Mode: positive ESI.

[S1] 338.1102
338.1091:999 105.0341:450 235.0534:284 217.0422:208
[M+Na]+ of C18H18O5; best candidate, uncertain: Diethylene glycol dibenzoate, O=C(OCCOCCOC(=O)c1ccccc1)c1ccccc1. What was isolated is the M+1 isotope of that ion. RT 2.0 min.

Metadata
Organism or sample type: Homo sapiens
MS platform: maXis
Preparation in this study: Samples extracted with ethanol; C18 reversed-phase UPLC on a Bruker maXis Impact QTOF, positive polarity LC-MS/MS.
Clinical group: healthy late preterm infant
Method: C18 RP-UPLC maXis Impact positive mode
Material: feces
Keywords: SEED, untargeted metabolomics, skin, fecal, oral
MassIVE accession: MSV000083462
